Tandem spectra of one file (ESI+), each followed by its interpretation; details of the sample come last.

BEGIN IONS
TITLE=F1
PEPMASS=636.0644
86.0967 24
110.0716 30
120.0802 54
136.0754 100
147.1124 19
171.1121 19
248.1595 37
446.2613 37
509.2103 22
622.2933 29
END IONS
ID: Small ions: 171.1121 C8H15N2O2+, 147.1124 C6H15N2O2+, 136.0754 C8H10NO+, 120.0802 C8H10N+, 86.0967 C5H12N+. Commonly read as 136.0754 (tyrosine immonium), 120.0802 (phenylalanine immonium), 86.0967 (leucine or isoleucine immonium), though other structures fit. Eluted at 240 s.

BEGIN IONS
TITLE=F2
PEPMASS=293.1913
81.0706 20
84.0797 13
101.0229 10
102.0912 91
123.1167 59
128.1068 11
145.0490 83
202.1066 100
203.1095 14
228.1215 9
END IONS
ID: Small ions: 123.1167 C9H15+. Eluted at 158 s.

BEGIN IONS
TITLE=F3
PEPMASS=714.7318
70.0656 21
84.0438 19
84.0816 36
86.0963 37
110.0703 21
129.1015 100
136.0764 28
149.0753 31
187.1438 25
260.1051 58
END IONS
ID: Small ions: 86.0963 C5H12N+, 84.0438 C4H6NO+, 70.0656 C4H8N+. Commonly read as 86.0963 (leucine or isoleucine immonium), 84.0438 (glutamate or glutamine fragment), 70.0656 (proline immonium), though other structures fit. Eluted at 236 s.

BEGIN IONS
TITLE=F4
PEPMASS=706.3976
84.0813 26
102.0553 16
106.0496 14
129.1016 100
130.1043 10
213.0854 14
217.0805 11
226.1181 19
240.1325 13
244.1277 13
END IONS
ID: Small ions: 129.1016 C6H13N2O+, 106.0496 C3H8NO3+, 102.0553 C4H8NO2+. Eluted at 180 s.

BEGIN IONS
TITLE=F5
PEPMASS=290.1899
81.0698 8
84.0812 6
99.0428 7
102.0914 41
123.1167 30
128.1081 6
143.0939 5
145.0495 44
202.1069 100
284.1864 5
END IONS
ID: Small ions: 123.1167 C9H15+, 102.0914 C5H12NO+, 84.0812 C5H10N+, 81.0698 C6H9+. Eluted at 173 s.

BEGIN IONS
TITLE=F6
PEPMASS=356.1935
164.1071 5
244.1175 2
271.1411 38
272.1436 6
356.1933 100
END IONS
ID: Likely formula C18H27N3O3 ([M+Na]+, ion C18H27N3NaO3+). Another ion of the same compound would help confirm this. Confidence 0.85. Eluted at 178 s.
Peaks: 164.1071 C10H14NO+ | 271.1411 C14H20N2NaO2+ (loss of C4H7NO) | 356.1933 precursor

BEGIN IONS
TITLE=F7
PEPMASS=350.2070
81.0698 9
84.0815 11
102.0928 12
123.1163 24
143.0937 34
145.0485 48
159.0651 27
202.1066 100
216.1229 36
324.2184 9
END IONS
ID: Likely formula C18H27N3O4 ([M+H]+, ion C18H28N3O4+). A better scan would help confirm this. Confidence 0.74. Eluted at 189 s.
Possible structures for C18H27N3O4 [M+H]+ (probability): Leu-Ala-Phe, CC(C)CC(N)C(=O)NC(C)C(=O)NC(Cc1ccccc1)C(=O)O, p=0.06 | Phe-Ala-Ile, CCC(C)C(NC(=O)C(C)NC(=O)C(N)Cc1ccccc1)C(=O)O, p=0.06 | Phe-Ile-Ala, CCC(C)C(NC(=O)C(N)Cc1ccccc1)C(=O)NC(C)C(=O)O, p=0.04 | Ala-Phe-Leu, CC(C)CC(NC(=O)C(Cc1ccccc1)NC(=O)C(C)N)C(=O)O, p=0.04 | Phe-Leu-Ala, CC(C)CC(NC(=O)C(N)Cc1ccccc1)C(=O)NC(C)C(=O)O, p=0.04 | none of these, p=0.76
Peaks: 81.0698 C6H9+ | 84.0815 C5H10N+ | 123.1163 C9H15+ | 145.0485 C6H9O4+ | 159.0651 C7H11O4+ | 202.1066 C9H16NO4+ | 216.1229 C10H18NO4+

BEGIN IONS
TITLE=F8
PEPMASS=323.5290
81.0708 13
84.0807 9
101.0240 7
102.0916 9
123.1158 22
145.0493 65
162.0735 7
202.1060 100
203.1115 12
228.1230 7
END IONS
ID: Small ions: 102.0916 C5H12NO+, 84.0807 C5H10N+. Eluted at 182 s.

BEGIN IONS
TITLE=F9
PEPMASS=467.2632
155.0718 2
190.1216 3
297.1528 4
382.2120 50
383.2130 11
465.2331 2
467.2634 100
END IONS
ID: Best ion formula, uncertain: C24H36N4NaO4+. Confidence 0.56. Eluted at 197 s.
Possible structures for C24H36N4O4 [M+Na]+ (probability): CCCNC(=O)N(C)CC1Oc2ncc(C3=CCCC3)cc2C(=O)N(C(C)CO)CC1C, p=0.07 | CC(C)NC(=O)N1CCC(CC(=O)O)C(CCN2CC3CC(C2)c2cccc(=O)n2C3)C1, p=0.04 | none of these, p=0.89
Peaks: 190.1216 C12H16NO+ | 297.1528 C11H22N4NaO4+ | 382.2120 C22H28N3O3+ (loss of C2H8NNaO) | 467.2634 precursor

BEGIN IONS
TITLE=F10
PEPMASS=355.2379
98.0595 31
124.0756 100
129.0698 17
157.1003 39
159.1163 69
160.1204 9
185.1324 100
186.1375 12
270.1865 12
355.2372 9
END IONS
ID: Best ion formula, uncertain: C22H31N2O2+. Confidence 0.77. Eluted at 307 s.
Peaks: 98.0595 C5H8NO+ | 124.0756 C7H10NO+ | 129.0698 C10H9+ | 157.1003 C12H13+ | 159.1163 C12H15+ | 185.1324 C14H17+ | 355.2372 precursor

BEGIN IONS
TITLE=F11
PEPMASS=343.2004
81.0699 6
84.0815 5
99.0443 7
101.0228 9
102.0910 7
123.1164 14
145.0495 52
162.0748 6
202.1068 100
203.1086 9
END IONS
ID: Small ions: 123.1164 C9H15+, 102.0910 C5H12NO+, 101.0228 C4H5O3+, 99.0443 C5H7O2+, 81.0699 C6H9+. Eluted at 175 s.

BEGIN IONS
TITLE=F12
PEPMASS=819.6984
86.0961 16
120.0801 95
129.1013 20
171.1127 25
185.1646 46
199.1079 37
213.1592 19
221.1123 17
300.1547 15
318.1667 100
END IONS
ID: Small ions: 171.1127 C8H15N2O2+, 120.0801 C8H10N+, 86.0961 C5H12N+. Commonly read as 120.0801 (phenylalanine immonium), 86.0961 (leucine or isoleucine immonium), though other structures fit. Eluted at 243 s.

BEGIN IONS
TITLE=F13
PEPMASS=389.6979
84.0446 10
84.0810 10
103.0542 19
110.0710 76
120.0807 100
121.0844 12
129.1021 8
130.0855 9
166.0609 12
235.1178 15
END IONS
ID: Small ions: 129.1021 C6H13N2O+, 120.0807 C8H10N+, 110.0710 C5H8N3+, 103.0542 C8H7+, 84.0810 C5H10N+, 84.0446 C4H6NO+. Commonly read as 120.0807 (phenylalanine immonium), 110.0710 (histidine immonium), though other structures fit. Eluted at 183 s.

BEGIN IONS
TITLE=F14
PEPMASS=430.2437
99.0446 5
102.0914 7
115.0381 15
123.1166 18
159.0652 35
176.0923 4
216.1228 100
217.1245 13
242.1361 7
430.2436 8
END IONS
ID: [M+H]+ of C21H35NO8, probably COC(=O)CCC(=O)OCCN1C(C)(C)CC(OC(=O)CCC(=O)OC)CC1(C)C. Likely class: Carboxylic acids and derivatives. Confidence 0.78. Eluted at 204 s.
Possible structures for C21H35NO8 [M+H]+ (probability): COC(=O)CCC(=O)OCCN1C(C)(C)CC(OC(=O)CCC(=O)OC)CC1(C)C, p=0.78 | none of these, p=0.22
Peaks: 99.0446 C5H7O2+ | 102.0914 C5H12NO+ | 115.0381 C5H7O3+ from *C(=O)CCC(=O)OC | 123.1166 C9H15+ | 159.0652 C7H11O4+ from *CCOC(=O)CCC(=O)OC | 216.1228 C10H18NO4+ | 430.2436 precursor

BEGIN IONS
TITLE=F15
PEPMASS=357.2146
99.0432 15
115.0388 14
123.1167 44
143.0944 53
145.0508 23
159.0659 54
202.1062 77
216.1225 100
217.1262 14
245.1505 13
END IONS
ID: Reads as magnesium adduct ion (MgC17H34N2O2Cl+). Confidence 0.51. Eluted at 206 s.

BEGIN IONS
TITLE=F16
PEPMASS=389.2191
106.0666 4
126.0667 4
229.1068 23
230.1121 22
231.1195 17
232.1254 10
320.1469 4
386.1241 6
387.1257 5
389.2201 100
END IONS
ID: Best ion formula, uncertain: C23H30N2NaO2+. A better scan would help confirm this. Eluted at 318 s.

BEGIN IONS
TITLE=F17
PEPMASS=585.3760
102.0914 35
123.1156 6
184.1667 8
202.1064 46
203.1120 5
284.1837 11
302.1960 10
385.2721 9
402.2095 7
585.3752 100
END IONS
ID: Likely formula C30H52N2O9 ([M+H]+, ion C30H53N2O9+). Confidence 0.72. Eluted at 158 s.
Peaks: 102.0914 C5H12NO+ | 123.1156 C9H15+ | 202.1064 C9H16NO4+ | 302.1960 C15H28NO5+ | 402.2095 C19H32NO8+ | 585.3752 precursor

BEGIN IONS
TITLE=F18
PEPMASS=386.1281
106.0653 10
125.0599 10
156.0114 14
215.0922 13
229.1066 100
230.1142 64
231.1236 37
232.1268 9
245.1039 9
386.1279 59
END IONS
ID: Likely formula C18H19N5O3S ([M+H]+, ion C18H20N5O3S+). Eluted at 319 s.

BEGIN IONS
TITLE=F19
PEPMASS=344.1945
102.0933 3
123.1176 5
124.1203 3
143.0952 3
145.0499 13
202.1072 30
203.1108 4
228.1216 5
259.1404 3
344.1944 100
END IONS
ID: Best ion formula, uncertain: C17H27N3NaO3+. Another ion of the same compound would help confirm this. Confidence 0.76. Eluted at 172 s.
Peaks: 145.0499 C7H8NNaO+• | 202.1072 C10H15N2NaO+• | 259.1404 C13H20N2NaO2+ (loss of C4H7NO) | 344.1944 precursor

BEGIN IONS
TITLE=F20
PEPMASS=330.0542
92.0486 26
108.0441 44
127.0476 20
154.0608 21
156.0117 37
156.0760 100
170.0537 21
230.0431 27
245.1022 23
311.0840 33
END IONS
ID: Small ions: 156.0760 C6H10N3O2+, 108.0441 C6H6NO+, 92.0486 C6H6N+. Eluted at 231 s.

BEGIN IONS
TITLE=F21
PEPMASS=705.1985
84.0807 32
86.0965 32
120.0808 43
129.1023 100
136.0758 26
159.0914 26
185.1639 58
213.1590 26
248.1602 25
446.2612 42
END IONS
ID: Small ions: 159.0914 C10H11N2+, 136.0758 C8H10NO+, 129.1023 C6H13N2O+, 120.0808 C8H10N+, 86.0965 C5H12N+, 84.0807 C5H10N+. Commonly read as 159.0914 (tryptophan immonium), 136.0758 (tyrosine immonium), 120.0808 (phenylalanine immonium), though other structures fit. Eluted at 237 s.

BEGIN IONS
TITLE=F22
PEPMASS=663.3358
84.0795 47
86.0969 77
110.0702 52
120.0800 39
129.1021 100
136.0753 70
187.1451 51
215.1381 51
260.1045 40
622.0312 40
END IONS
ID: Best ion formula, uncertain: C34H48N4NaO8+. Another ion of the same compound would help confirm this. Confidence 0.66. Eluted at 236 s.
Peaks: 86.0969 C5H12N+ | 120.0800 C8H10N+ | 129.1021 C6H13N2O+ | 136.0753 C8H10NO+ | 215.1381 C10H19N2O3+ | 260.1045 C16H15NNaO+

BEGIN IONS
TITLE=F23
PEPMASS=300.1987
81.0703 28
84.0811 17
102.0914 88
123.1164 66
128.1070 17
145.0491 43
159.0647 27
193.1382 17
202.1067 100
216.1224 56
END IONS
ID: Reads as magnesium adduct ion (MgC12H31NO4Na+). Confidence 0.56. Eluted at 178 s.

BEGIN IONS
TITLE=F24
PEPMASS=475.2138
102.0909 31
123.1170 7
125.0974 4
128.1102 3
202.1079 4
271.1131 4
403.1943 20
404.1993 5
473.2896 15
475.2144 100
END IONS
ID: Small ions: 123.1170 C9H15+, 102.0909 C5H12NO+. Eluted at 226 s.

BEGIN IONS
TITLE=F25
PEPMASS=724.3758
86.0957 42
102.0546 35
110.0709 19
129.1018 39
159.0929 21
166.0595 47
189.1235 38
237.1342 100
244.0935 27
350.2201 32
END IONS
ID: Small ions: 129.1018 C6H13N2O+, 110.0709 C5H8N3+, 102.0546 C4H8NO2+, 86.0957 C5H12N+. Commonly read as 110.0709 (histidine immonium), 86.0957 (leucine or isoleucine immonium), though other structures fit. Eluted at 224 s.

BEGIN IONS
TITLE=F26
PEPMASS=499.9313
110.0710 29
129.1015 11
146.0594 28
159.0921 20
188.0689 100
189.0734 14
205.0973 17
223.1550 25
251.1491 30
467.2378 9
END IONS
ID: Small ions: 110.0710 C5H8N3+. Commonly read as 110.0710 (histidine immonium), though other structures fit. Eluted at 209 s.

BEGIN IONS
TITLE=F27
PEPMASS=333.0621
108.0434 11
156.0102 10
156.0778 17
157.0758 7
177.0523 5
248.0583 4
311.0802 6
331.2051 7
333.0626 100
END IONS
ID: [M+Na]+ of C12H14N4O4S; probably Sulfadimethoxine, COc1cc(NS(=O)(=O)c2ccc(N)cc2)nc(OC)n1 or a near isomer. Likely class: Benzene and substituted derivatives. Confidence 0.75. Eluted at 230 s.
Possible structures for C12H14N4O4S [M+Na]+ (probability): Sulfadimethoxine, COc1cc(NS(=O)(=O)c2ccc(N)cc2)nc(OC)n1, p=0.36 | Sulfadoxine, COc1ncnc(NS(=O)(=O)c2ccc(N)cc2)c1OC, p=0.04 | none of these, p=0.60
Peaks: 108.0434 C6H6NO+ | 156.0102 C6H6NO2S+ | 156.0778 C9H11NNa+ | 177.0523 C8H10NaO3+ | 248.0583 C10H13N2NaO2S+• | 333.0626 precursor

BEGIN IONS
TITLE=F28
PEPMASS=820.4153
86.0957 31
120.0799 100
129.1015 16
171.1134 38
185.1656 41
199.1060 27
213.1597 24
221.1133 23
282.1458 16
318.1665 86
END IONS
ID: Small ions: 120.0799 C8H10N+, 86.0957 C5H12N+. Commonly read as 120.0799 (phenylalanine immonium), 86.0957 (leucine or isoleucine immonium), though other structures fit. Eluted at 244 s.

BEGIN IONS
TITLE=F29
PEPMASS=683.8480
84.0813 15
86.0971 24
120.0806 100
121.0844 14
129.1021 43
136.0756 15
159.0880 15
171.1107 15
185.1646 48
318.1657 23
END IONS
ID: Small ions: 136.0756 C8H10NO+, 129.1021 C6H13N2O+, 120.0806 C8H10N+. Commonly read as 136.0756 (tyrosine immonium), 120.0806 (phenylalanine immonium), though other structures fit. Eluted at 244 s.

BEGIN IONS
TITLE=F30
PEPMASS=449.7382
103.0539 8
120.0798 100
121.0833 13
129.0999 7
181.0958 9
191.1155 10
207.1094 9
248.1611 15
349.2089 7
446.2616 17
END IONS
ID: Small ions: 120.0798 C8H10N+, 103.0539 C8H7+. Commonly read as 120.0798 (phenylalanine immonium), though other structures fit. Eluted at 179 s.

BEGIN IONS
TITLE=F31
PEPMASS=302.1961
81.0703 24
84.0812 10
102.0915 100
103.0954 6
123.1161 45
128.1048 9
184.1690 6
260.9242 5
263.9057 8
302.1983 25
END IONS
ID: Tentatively CC1(C)CC(OC(=O)CCC(=O)O)CC(C)(C)N1CCO (C15H27NO5, [M+H]+). Confidence 0.65. Eluted at 49 s.
Possible structures for C15H27NO5 [M+H]+ (probability): CC1(C)CC(OC(=O)CCC(=O)O)CC(C)(C)N1CCO, p=0.65 | CC1(C)CC(O)CC(C)(C)N1CCOC(=O)CCC(=O)O, p=0.05 | CCON1C(C)(C)CC(OC(=O)CCC(=O)O)CC1(C)C, p=0.04 | CC(O)N1C(C)(C)CC(OC(=O)CCC(=O)O)CC1(C)C, p=0.03 | none of these, p=0.23
Peaks: 81.0703 C6H9+ | 84.0812 C5H10N+ | 102.0915 C5H12NO+ | 123.1161 C9H15+ | 184.1690 C11H22NO+ | 302.1983 precursor

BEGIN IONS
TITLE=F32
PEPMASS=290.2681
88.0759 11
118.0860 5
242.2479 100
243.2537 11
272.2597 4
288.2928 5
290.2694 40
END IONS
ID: Likely formula C16H35NO3 ([M+H]+, ion C16H36NO3+). Likely class: Organonitrogen compounds. Confidence 0.81. Eluted at 316 s.
Possible structures for C16H35NO3 [M+H]+ (probability): N,N-bis(2-hydroxyethyl)dodecan-1-amine oxide, CCCCCCCCCCCC[N+]([O-])(CCO)CCO, p=0.46 | none of these, p=0.54
Peaks: 88.0759 C4H10NO+ | 118.0860 C5H12NO2+ | 242.2479 C15H32NO+ (loss of CH4O2) | 290.2694 precursor

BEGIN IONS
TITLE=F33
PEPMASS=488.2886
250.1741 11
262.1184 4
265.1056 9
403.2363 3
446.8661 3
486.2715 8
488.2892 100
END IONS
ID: Best ion formula, uncertain: C28H39N3NaO3+. A better scan would help confirm this. Eluted at 298 s.

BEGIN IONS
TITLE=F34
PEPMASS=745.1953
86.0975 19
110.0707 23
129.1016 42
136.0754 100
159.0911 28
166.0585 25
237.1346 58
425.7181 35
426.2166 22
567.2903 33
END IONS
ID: Small ions: 159.0911 C10H11N2+, 136.0754 C8H10NO+, 129.1016 C6H13N2O+, 110.0707 C5H8N3+. Commonly read as 159.0911 (tryptophan immonium), 136.0754 (tyrosine immonium), 110.0707 (histidine immonium), though other structures fit. Eluted at 255 s.

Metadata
Sample origin: Mus musculus
Mass spectrometer: impact
Preparation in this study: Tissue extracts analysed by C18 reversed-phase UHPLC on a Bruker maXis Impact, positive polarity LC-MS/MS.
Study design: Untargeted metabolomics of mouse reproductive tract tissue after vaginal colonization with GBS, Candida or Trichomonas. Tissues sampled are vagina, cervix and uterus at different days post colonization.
Material: vagina
Method: C18 RP-UHPLC positive maXis Impact
Tags: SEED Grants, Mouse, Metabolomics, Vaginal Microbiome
